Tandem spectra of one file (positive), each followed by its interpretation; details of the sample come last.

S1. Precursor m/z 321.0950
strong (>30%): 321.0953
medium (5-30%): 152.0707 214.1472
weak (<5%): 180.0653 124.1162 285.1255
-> Ion formula C11H22KO8+; adduct and structure open. This ion alone may not settle the call. It comes off at 4.9 min. Collision energy 30.

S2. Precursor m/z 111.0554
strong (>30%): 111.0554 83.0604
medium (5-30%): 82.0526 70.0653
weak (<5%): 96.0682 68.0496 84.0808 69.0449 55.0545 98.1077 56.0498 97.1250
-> Likely Imidazole-4-acetaldehyde, O=CCc1c[nH]cn1 (C5H6N2O, [M+H]+). It comes off at 4.8 min. Collision energy 30.
Possible structures for C5H6N2O [M+H]+ (probability): 0.72 Imidazole-4-acetaldehyde, O=CCc1c[nH]cn1 | 0.28 something else
Peak assignments: 68.0496 = C4H6N+ | 83.0604 = C4H7N2+ | 111.0554 = C5H7N2O+ precursor

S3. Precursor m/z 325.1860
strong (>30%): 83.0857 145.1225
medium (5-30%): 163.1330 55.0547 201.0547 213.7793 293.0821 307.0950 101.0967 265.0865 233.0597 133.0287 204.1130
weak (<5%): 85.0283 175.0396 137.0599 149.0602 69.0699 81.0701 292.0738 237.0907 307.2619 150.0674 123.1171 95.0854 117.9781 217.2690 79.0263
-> C14H29O8+; most likely C14H28O8 as [M+H]+. No structure assigned. It comes off at 4.9 min. Collision energy 30.
Peak assignments: 55.0547 = C4H7+ | 83.0857 = C6H11+ | 85.0283 = C4H5O2+ | 101.0967 = C6H13O+ | 133.0287 = C8H5O2+ | 145.1225 = C8H17O2+ | 163.1330 = C8H19O3+

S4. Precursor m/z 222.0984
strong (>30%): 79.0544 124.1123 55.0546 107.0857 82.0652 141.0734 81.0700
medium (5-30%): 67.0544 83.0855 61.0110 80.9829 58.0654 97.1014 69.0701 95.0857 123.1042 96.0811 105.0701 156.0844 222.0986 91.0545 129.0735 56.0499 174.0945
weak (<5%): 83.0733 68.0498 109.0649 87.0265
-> Best ion formula, uncertain: C9H20NOS2+. It comes off at 4.9 min. Collision energy 30.
Possible structures for C9H19NOS2 [M+H]+ (probability): 0.12 N-hydroxy-8-methylsulfanyloctanethioamide, CSCCCCCCCC(S)=NO (in silico) | 0.88 something else
Peak assignments: 55.0546 = C4H7+ | 56.0499 = C3H6N+ | 58.0654 = C3H8N+ | 61.0110 = C2H5S+ | 67.0544 = C5H7+ | 69.0701 = C5H9+ | 79.0544 = C6H7+ | 80.9829 = CH5S2+ | 81.0700 = C6H9+ | 82.0652 = C5H8N+ | 83.0855 = C6H11+ | 91.0545 = C7H7+ | 95.0857 = C7H11+ | 96.0811 = C6H10N+ | 97.1014 = C7H13+ | 105.0701 = C8H9+ | 107.0857 = C8H11+ | 124.1123 = C8H14N+ | 129.0735 = C7H13S+ | 141.0734 = C8H13S+ | 156.0844 = C8H14NS+ | 174.0945 = C8H16NOS+ | 222.0986 = C9H20NOS2+ precursor

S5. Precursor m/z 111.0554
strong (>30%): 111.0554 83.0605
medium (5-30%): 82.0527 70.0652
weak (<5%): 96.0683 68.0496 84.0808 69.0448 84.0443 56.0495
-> Likely Imidazole-4-acetaldehyde, O=CCc1c[nH]cn1 (C5H6N2O, [M+H]+). It comes off at 4.7 min. Collision energy 30.
Possible structures for C5H6N2O [M+H]+ (probability): 0.72 Imidazole-4-acetaldehyde, O=CCc1c[nH]cn1 | 0.28 something else
Peak assignments: 68.0496 = C4H6N+ | 83.0605 = C4H7N2+ | 111.0554 = C5H7N2O+ precursor

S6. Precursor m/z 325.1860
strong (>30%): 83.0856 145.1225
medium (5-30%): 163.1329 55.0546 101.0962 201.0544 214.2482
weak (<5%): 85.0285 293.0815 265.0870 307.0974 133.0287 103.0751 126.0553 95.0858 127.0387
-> C14H29O8+; most likely C14H28O8 as [M+H]+. No structure assigned. It comes off at 4.8 min. Collision energy 30.
Peak assignments: 55.0546 = C4H7+ | 83.0856 = C6H11+ | 101.0962 = C6H13O+ | 145.1225 = C8H17O2+ | 163.1329 = C8H19O3+

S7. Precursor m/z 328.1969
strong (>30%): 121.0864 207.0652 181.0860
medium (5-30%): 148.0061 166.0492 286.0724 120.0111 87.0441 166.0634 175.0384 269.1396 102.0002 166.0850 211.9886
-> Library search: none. Formula: undetermined. Fragments with one fitting formula: 121.0864 C5H13O3+, 87.0441 C4H7O2+. It comes off at 4.8 min. Collision energy 30.

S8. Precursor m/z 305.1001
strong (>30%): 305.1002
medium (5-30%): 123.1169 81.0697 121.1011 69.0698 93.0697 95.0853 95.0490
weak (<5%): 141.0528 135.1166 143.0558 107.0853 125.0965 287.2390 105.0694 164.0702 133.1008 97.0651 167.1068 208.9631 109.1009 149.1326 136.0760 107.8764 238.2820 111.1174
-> C14H18NaO6+; most likely C14H18O6 as [M+Na]+. No structure assigned. A better scan would help confirm this. It comes off at 4.7 min. Collision energy 30.
Peak assignments: 69.0698 = C5H9+ | 81.0697 = C6H9+ | 93.0697 = C7H9+ | 95.0490 = C6H7O+ | 95.0853 = C7H11+ | 97.0651 = C6H9O+ | 105.0694 = C8H9+ | 107.0853 = C8H11+ | 109.1009 = C8H13+ | 111.1174 = C8H15+ | 121.1011 = C9H13+ | 123.1169 = C9H15+ | 125.0965 = C8H13O+ | 133.1008 = C10H13+ | 135.1166 = C10H15+ | 141.0528 = C5H10NaO3+ | 149.1326 = C11H17+ | 167.1068 = C10H15O2+ | 305.1002 = C14H18NaO6+ precursor

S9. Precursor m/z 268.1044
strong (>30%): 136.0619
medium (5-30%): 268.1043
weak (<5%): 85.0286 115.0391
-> [M+H]+ of C10H13N5O4; probably Adenosine, Nc1ncnc2c1ncn2C1OC(CO)C(O)C1O or a near isomer. Class: Purine nucleosides. It comes off at 4.8 min. Collision energy 30.
Possible structures for C10H13N5O4 [M+H]+ (probability): 0.48 Adenosine, Nc1ncnc2c1ncn2C1OC(CO)C(O)C1O | 0.52 something else
Peak assignments: 136.0619 = C5H6N5+ | 268.1043 = C10H14N5O4+ precursor

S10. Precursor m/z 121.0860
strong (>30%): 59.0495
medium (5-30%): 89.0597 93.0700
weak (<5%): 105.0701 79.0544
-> Tentatively 2-(2-Methoxyethoxy)ethanol, COCCOCCO (C5H12O3, [M+H]+). Class: Organooxygen compounds. It comes off at 4.8 min. Collision energy 30.
Possible structures for C5H12O3 [M+H]+ (probability): 0.64 2-(2-Methoxyethoxy)ethanol, COCCOCCO | 0.36 something else
Peak assignments: 59.0495 = C3H7O+ | 89.0597 = C4H9O2+

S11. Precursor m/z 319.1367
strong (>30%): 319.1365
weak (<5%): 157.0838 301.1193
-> Ion formula C12H24NaO8+; adduct and structure open. A better scan would help confirm this. It comes off at 4.9 min. Collision energy 30.
Peak assignments: 157.0838 = C6H14NaO3+ | 319.1365 = C12H24NaO8+ precursor

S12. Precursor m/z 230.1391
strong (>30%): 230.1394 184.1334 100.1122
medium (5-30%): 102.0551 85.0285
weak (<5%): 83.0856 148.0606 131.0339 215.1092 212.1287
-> Tentatively 2-(cyclohexylamino)pentanedioic acid, O=C(O)CCC(NC1CCCCC1)C(=O)O (C11H19NO4, [M+H]+). It comes off at 4.6 min. Collision energy 30.
Possible structures for C11H19NO4 [M+H]+ (probability): 0.61 2-(cyclohexylamino)pentanedioic acid, O=C(O)CCC(NC1CCCCC1)C(=O)O | 0.39 something else
Peak assignments: 83.0856 = C6H11+ | 85.0285 = C4H5O2+ | 100.1122 = C6H14N+ | 102.0551 = C4H8NO2+ | 184.1334 = C10H18NO2+ | 230.1394 = C11H20NO4+ precursor

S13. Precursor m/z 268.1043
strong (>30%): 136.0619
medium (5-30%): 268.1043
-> Likely Adenosine, Nc1ncnc2c1ncn2C1OC(CO)C(O)C1O (C10H13N5O4, [M+H]+). A better scan would help confirm this. It comes off at 4.7 min. Collision energy 30.
Possible structures for C10H13N5O4 [M+H]+ (probability): 0.73 Adenosine, Nc1ncnc2c1ncn2C1OC(CO)C(O)C1O | 0.27 something else
Peak assignments: 136.0619 = C5H6N5+ protonated adenine | 268.1043 = C10H14N5O4+ precursor

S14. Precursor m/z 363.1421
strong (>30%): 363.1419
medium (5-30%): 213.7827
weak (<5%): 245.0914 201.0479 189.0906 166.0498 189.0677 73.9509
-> Ion formula C14H28KO8+; adduct and structure open. This ion alone may not settle the call. It comes off at 4.8 min. Collision energy 30.

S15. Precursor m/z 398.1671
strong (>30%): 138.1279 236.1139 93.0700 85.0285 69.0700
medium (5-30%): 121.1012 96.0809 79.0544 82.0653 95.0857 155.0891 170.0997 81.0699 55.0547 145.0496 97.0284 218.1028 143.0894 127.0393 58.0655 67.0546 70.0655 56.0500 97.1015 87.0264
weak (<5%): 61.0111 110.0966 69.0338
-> Tentatively 8-methylthiooctylglucosinolate, CSCCCCCCCCC(=NO)SC1OC(CO)C(O)C(O)C1O or a related isomer (C16H31NO6S2, [M+H]+). It comes off at 4.7 min. Collision energy 30.
Possible structures for C16H31NO6S2 [M+H]+ (probability): 0.32 8-methylthiooctylglucosinolate, CSCCCCCCCCC(=NO)SC1OC(CO)C(O)C(O)C1O | 0.68 something else
Peak assignments: 55.0547 = C4H7+ | 56.0500 = C3H6N+ | 58.0655 = C3H8N+ | 67.0546 = C5H7+ | 69.0700 = C5H9+ | 70.0655 = C4H8N+ | 79.0544 = C6H7+ | 81.0699 = C6H9+ | 82.0653 = C5H8N+ | 85.0285 = C4H5O2+ | 87.0264 = C4H7S+ | 93.0700 = C7H9+ | 95.0857 = C7H11+ | 96.0809 = C6H10N+ | 97.0284 = C5H5O2+ | 97.1015 = C7H13+ | 121.1012 = C9H13+ | 127.0393 = C6H7O3+ | 138.1279 = C9H16N+ | 143.0894 = C8H15S+ | 145.0496 = C6H9O4+ | 155.0891 = C9H15S+ | 170.0997 = C9H16NS+ | 236.1139 = C10H22NOS2+

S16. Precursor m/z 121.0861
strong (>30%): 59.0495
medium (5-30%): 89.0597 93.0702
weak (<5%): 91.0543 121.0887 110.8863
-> Tentatively 2-(2-Methoxyethoxy)ethanol, COCCOCCO (C5H12O3, [M+H]+). It comes off at 4.9 min. Collision energy 30.
Possible structures for C5H12O3 [M+H]+ (probability): 0.64 2-(2-Methoxyethoxy)ethanol, COCCOCCO | 0.36 something else
Peak assignments: 59.0495 = C3H7O+ | 89.0597 = C4H9O2+

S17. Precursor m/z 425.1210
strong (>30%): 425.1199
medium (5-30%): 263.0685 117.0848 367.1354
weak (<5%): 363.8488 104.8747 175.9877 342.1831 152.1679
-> Best ion formula, uncertain: C21H22NaO8+. A better scan would help confirm this. It comes off at 4.7 min. Collision energy 30.
Peak assignments: 263.0685 = C15H12NaO3+ | 425.1199 = C21H22NaO8+ precursor

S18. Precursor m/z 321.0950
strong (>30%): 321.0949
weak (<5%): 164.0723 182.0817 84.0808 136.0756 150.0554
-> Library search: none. Formula: undetermined. Fragments with one fitting formula: 136.0756 C8H10NO+, 84.0808 C5H10N+. It comes off at 4.8 min. Collision energy 30.

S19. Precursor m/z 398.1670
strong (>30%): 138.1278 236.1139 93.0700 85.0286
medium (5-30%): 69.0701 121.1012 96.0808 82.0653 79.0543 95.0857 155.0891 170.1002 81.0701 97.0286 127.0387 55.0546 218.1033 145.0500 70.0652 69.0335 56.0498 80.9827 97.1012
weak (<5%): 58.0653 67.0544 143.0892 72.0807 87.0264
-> Tentatively 8-methylthiooctylglucosinolate, CSCCCCCCCCC(=NO)SC1OC(CO)C(O)C(O)C1O or a related isomer (C16H31NO6S2, [M+H]+). Class: Organooxygen compounds. It comes off at 4.8 min. Collision energy 30.
Possible structures for C16H31NO6S2 [M+H]+ (probability): 0.32 8-methylthiooctylglucosinolate, CSCCCCCCCCC(=NO)SC1OC(CO)C(O)C(O)C1O | 0.68 something else
Peak assignments: 55.0546 = C4H7+ | 56.0498 = C3H6N+ | 58.0653 = C3H8N+ | 67.0544 = C5H7+ | 69.0335 = C4H5O+ | 69.0701 = C5H9+ | 70.0652 = C4H8N+ | 72.0807 = C4H10N+ | 79.0543 = C6H7+ | 81.0701 = C6H9+ | 82.0653 = C5H8N+ | 85.0286 = C4H5O2+ | 87.0264 = C4H7S+ | 93.0700 = C7H9+ | 95.0857 = C7H11+ | 96.0808 = C6H10N+ | 97.0286 = C5H5O2+ | 97.1012 = C7H13+ | 121.1012 = C9H13+ | 127.0387 = C6H7O3+ | 138.1278 = C9H16N+ | 143.0892 = C8H15S+ | 145.0500 = C6H9O4+ | 155.0891 = C9H15S+ | 170.1002 = C9H16NS+ | 218.1033 = C10H20NS2+ | 236.1139 = C10H22NOS2+

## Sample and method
Organism: Arabidopsis thaliana
MS platform: Thermo Q Exactive HF hybrid Orbitrap
Method: HILIC amide, positive mode
Material: plant tissue
Project: Arabidopsis Nit1 knockout metabolomics
